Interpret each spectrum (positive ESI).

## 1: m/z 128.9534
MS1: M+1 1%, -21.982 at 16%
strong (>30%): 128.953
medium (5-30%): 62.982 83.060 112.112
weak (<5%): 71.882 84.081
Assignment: No formula scored well. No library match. Retention time: 11.1 min. CE 40.

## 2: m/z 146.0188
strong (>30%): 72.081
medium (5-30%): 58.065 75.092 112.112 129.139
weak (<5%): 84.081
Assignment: No formula scored well. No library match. The spectrum may be mixed. Retention time: 11.1 min. CE 40.

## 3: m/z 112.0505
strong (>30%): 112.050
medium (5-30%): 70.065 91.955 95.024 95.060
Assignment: Ion C4H6N3O+, likely [M+H]+ of C4H5N3O; structure open. Retention time: 11.1 min. CE 40.

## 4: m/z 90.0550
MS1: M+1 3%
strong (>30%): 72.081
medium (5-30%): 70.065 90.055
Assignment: The ion is C3H8NO2+. Much of the strong signal is not assigned to this ion. Retention time: 11.0 min. CE 40.

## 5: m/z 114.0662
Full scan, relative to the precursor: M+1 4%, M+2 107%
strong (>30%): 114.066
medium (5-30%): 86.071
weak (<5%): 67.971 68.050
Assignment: Ion C4H8N3O+, likely [M+H]+ of C4H7N3O; structure open. Retention time: 11.3 min. CE 40.
Peak formulas, by exact mass: 86.071 = C3H8N3+ loss of CO; 114.066 = precursor
Chance of each structure for C4H7N3O [M+H]+: Creatinine, CN1CC(=O)NC1=N: 0.11; other: 0.89

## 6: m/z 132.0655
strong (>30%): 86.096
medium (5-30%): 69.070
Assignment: Best ion formula, uncertain: C5H10NO3+. This spectrum alone may not be enough to confirm it. Much of the strong signal is not assigned to this ion. The spectrum may be mixed. Retention time: 11.2 min. CE 40.

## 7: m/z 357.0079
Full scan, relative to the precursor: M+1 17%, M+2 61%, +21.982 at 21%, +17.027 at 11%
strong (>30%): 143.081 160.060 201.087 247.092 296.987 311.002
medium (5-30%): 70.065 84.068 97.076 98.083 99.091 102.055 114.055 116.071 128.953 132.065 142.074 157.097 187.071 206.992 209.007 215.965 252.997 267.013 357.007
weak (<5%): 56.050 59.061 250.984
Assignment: Precursor loses CH2O2 to 311.002, C2H4O2 to 296.987. By mass alone: 143.081 C6H11N2O2+, 132.065 C5H10NO3+, 116.071 C5H10NO2+, 114.055 C5H8NO2+, 102.055 C4H8NO2+, 99.091 C5H11N2+, 97.076 C5H9N2+, 70.065 C4H8N+. No formula scored well. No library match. Retention time: 11.3 min. CE 40.

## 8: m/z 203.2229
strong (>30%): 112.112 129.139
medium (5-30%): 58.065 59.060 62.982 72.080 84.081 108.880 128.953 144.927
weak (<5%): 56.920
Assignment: The ion is C10H27N4+. A better scan would help confirm this. Much of the strong signal is not assigned to this ion. The spectrum may be mixed. Retention time: 11.2 min. CE 40.

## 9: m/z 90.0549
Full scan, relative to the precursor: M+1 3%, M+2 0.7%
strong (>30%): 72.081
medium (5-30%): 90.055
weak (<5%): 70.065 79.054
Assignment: The ion is C3H8NO2+. Much of the strong signal is not assigned to this ion. Retention time: 11.2 min. CE 40.

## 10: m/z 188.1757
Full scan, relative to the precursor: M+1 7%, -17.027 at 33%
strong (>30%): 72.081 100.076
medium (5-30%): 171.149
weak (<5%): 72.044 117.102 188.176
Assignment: Likely N8-Acetylspermidine, CC(=O)NCCCCNCCCN or a close isomer (C9H21N3O, [M+H]+). Retention time: 11.2 min. CE 40.
Peak formulas, by exact mass: 72.081 = C4H10N+; 100.076 = C5H10NO+ loss of C4H12N2; 117.102 = C5H13N2O+ loss of C4H9N; 171.149 = C9H19N2O+ loss of NH3; 188.176 = precursor
Chance of each structure for C9H21N3O [M+H]+: N1-Acetylspermidine, CC(=O)NCCCNCCCCN: 0.30; N8-Acetylspermidine, CC(=O)NCCCCNCCCN: 0.06; other: 0.64

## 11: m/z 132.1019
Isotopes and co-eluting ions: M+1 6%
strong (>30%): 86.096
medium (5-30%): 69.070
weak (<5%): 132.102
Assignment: Tentatively Isoleucine, CCC(C)C(N)C(=O)O or a related isomer (C6H13NO2, [M+H]+). Retention time: 11.0 min. CE 40.
Peak formulas, by exact mass: 69.070 = C5H9+ loss of CH5NO2; 86.096 = C5H12N+ loss of CH2O2; 132.102 = precursor
Chance of each structure for C6H13NO2 [M+H]+: Isoleucine, CCC(C)C(N)C(=O)O: 0.53; Leucine, CC(C)CC(N)C(=O)O: 0.09; Norleucine, CCCCC(N)C(=O)O: 0.03; other: 0.35

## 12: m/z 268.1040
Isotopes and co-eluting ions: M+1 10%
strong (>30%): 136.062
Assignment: Tentatively Adenosine, Nc1ncnc2c1ncn2C1OC(CO)C(O)C1O or a related isomer (C10H13N5O4, [M+H]+). Retention time: 11.3 min. CE 40.
Peak formulas, by exact mass: 136.062 = C5H6N5+
Chance of each structure for C10H13N5O4 [M+H]+: Adenosine, Nc1ncnc2c1ncn2C1OC(CO)C(O)C1O: 0.36; other: 0.64

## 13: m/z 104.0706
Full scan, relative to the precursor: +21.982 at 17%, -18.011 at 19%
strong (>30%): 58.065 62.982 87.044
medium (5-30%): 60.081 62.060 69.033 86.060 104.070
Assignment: Ion C4H10NO2+, likely [M+H]+ of C4H9NO2; structure open. A better scan would help confirm this. Retention time: 11.1 min. CE 40.
Peak formulas, by exact mass: 58.065 = C3H8N+ loss of CH2O2; 60.081 = C3H10N+ loss of CO2; 62.060 = C2H8NO+ loss of C2H2O; 69.033 = C4H5O+ loss of H2O + NH3; 86.060 = C4H8NO+ loss of H2O; 87.044 = C4H7O2+ loss of NH3; 104.070 = precursor
Chance of each structure for C4H9NO2 [M+H]+: gamma-Aminobutyric acid, NCCCC(=O)O: 0.35; 2-aminobutyric acid, CCC(N)C(=O)O: 0.03; other: 0.62

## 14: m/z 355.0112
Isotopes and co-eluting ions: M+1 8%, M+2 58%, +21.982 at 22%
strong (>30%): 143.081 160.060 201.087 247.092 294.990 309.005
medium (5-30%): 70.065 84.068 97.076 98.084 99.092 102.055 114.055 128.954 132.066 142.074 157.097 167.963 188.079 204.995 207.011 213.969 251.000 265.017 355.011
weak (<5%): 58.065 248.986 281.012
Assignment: Precursor loses CH2O2 to 309.005, C2H4O2 to 294.990. By mass alone: 143.081 C6H11N2O2+, 132.066 C5H10NO3+, 114.055 C5H8NO2+, 102.055 C4H8NO2+, 99.092 C5H11N2+, 97.076 C5H9N2+, 70.065 C4H8N+. No formula scored well. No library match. Retention time: 11.2 min. CE 40.

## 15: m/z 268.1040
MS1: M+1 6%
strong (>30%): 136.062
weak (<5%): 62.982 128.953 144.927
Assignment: Tentatively Adenosine, Nc1ncnc2c1ncn2C1OC(CO)C(O)C1O or a related isomer (C10H13N5O4, [M+H]+). Retention time: 11.1 min. CE 40.
Peak formulas, by exact mass: 136.062 = C5H6N5+
Chance of each structure for C10H13N5O4 [M+H]+: Adenosine, Nc1ncnc2c1ncn2C1OC(CO)C(O)C1O: 0.32; other: 0.68

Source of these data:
Source: Homo sapiens
MS platform: Thermo Q Exactive Plus Orbitrap
Preparation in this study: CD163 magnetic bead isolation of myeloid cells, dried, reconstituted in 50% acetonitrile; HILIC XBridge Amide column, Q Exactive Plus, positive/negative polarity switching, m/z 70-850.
Study design: Metabolomics of myeloid cells isolated from glioblastoma patients, comparing tumor-infiltrating cells with peripheral blood cells. The study examines the creatine pathway in tumor-associated myeloid cells.
Run details: clinical group: glioblastoma; material: tumor-infiltrating myeloid cells; treatment: Tumor; chromatography: HILIC; Water''s Xbridge amide (100 x 3mm, 3.5 um)
Title: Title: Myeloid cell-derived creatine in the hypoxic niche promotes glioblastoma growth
